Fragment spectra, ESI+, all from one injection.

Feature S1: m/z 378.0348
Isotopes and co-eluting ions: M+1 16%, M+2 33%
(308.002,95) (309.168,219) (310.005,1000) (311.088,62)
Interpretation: Likely inorganic or metal-containing ion. This scan alone may not settle the call. Elutes at 18.7 min. CE 35.

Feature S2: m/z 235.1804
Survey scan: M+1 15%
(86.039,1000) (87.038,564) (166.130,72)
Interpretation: Tentative composition C14H23N2O+. Some main peaks are unassigned, so the spectrum may be mixed. Elutes at 18.9 min. CE 35.

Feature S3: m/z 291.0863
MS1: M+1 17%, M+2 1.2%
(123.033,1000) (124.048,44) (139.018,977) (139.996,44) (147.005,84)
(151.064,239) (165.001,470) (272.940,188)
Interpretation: Tentative composition C15H15O6+. This scan alone may not settle the call. Some main peaks are unassigned, so the spectrum may be mixed. Elutes at 19.0 min. CE 35.

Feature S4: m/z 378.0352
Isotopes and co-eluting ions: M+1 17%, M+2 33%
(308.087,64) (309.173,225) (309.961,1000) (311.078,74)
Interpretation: Likely inorganic or metal-containing ion. This scan alone may not settle the call. Elutes at 18.8 min. CE 35.

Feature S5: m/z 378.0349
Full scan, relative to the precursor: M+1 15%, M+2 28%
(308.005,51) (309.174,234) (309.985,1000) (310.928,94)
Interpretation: Likely inorganic or metal-containing ion. This scan alone may not settle the call. Elutes at 19.0 min. CE 35.

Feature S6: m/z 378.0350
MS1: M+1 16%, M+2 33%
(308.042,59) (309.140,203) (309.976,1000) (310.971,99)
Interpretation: Likely inorganic or metal-containing ion. Elutes at 18.6 min. CE 35.

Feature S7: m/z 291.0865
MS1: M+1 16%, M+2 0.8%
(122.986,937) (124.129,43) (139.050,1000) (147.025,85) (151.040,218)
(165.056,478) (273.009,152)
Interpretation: Tentative composition C15H15O6+. This scan alone may not settle the call. Some main peaks are unassigned, so the spectrum may be mixed. Elutes at 19.1 min. CE 35.

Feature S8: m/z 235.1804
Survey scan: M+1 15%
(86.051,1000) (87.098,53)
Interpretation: Tentative composition C14H23N2O+. Some main peaks are unassigned, so the spectrum may be mixed. Elutes at 18.8 min. CE 35.

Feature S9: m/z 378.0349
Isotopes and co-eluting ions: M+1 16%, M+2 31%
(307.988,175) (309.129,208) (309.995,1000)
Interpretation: Likely inorganic or metal-containing ion. This scan alone may not settle the call. Elutes at 18.9 min. CE 35.

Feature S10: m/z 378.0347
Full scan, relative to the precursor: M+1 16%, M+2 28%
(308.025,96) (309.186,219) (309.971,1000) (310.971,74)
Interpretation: Likely inorganic or metal-containing ion. This scan alone may not settle the call. Elutes at 18.9 min. CE 35.

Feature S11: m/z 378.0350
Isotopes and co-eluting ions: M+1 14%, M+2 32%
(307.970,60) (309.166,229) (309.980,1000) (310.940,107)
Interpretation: Likely inorganic or metal-containing ion. Elutes at 18.7 min. CE 35.

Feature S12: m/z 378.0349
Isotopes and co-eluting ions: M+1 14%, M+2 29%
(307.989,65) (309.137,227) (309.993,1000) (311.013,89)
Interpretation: Likely inorganic or metal-containing ion. This scan alone may not settle the call. Elutes at 18.8 min. CE 35.

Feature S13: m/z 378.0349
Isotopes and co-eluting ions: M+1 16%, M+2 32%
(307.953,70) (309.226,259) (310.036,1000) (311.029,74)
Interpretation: Likely inorganic or metal-containing ion. This scan alone may not settle the call. Elutes at 18.7 min. CE 35.

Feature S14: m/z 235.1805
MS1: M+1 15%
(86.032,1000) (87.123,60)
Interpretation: Tentative composition C14H23N2O+. Some main peaks are unassigned, so the spectrum may be mixed. Elutes at 18.9 min. CE 35.

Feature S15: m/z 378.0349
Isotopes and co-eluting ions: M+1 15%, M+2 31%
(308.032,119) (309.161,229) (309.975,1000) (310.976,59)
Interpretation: Likely inorganic or metal-containing ion. This scan alone may not settle the call. Elutes at 18.9 min. CE 35.

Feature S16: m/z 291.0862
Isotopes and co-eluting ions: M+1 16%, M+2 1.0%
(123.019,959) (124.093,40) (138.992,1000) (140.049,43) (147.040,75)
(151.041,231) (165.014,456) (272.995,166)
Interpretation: Tentative composition C15H15O6+. This scan alone may not settle the call. Some main peaks are unassigned, so the spectrum may be mixed. Elutes at 19.0 min. CE 35.

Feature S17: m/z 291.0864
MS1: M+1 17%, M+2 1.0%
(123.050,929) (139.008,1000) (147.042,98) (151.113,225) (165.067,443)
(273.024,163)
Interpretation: Tentative composition C15H15O6+. This scan alone may not settle the call. Some main peaks are unassigned, so the spectrum may be mixed. Elutes at 19.0 min. CE 35.

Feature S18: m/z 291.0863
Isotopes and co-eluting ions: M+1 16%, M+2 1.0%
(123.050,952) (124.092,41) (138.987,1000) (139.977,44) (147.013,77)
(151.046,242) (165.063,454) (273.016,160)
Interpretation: Tentative composition C15H15O6+. This scan alone may not settle the call. Some main peaks are unassigned, so the spectrum may be mixed. Elutes at 19.0 min. CE 35.

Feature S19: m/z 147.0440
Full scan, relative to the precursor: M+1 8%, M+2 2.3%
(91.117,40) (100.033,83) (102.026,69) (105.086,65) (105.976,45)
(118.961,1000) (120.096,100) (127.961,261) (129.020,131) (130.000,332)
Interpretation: Tentative composition C9H7O2+. This scan alone may not settle the call. Some main peaks are unassigned, so the spectrum may be mixed. Elutes at 18.7 min. CE 35.

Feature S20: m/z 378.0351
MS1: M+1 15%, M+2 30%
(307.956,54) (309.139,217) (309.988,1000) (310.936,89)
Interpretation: Likely inorganic or metal-containing ion. This scan alone may not settle the call. Elutes at 19.1 min. CE 35.

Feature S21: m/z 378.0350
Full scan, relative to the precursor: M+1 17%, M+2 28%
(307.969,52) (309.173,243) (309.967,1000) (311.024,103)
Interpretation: Likely inorganic or metal-containing ion. This scan alone may not settle the call. Elutes at 18.8 min. CE 35.

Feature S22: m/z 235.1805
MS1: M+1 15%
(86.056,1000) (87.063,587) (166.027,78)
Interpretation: Tentative composition C14H23N2O+. Some main peaks are unassigned, so the spectrum may be mixed. Elutes at 18.9 min. CE 35.

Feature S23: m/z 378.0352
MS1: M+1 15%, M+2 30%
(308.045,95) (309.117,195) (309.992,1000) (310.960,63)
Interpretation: Likely inorganic or metal-containing ion. This scan alone may not settle the call. Elutes at 19.0 min. CE 35.

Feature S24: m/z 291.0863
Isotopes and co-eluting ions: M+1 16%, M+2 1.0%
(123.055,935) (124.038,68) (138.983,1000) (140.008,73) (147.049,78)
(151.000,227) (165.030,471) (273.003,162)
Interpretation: Tentative composition C15H15O6+. This scan alone may not settle the call. Some main peaks are unassigned, so the spectrum may be mixed. Elutes at 19.1 min. CE 35.

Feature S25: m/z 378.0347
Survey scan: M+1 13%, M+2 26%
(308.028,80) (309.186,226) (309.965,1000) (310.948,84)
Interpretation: Likely inorganic or metal-containing ion. This scan alone may not settle the call. Elutes at 19.0 min. CE 35.

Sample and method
Listed for the study as a whole: Jatropha curcas, blank sample
Acquired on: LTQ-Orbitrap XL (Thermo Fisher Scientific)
This injection: organism: Jatropha curcas; isolate: KDRI2022_SE15_JC0004; tissue: fruit
Study: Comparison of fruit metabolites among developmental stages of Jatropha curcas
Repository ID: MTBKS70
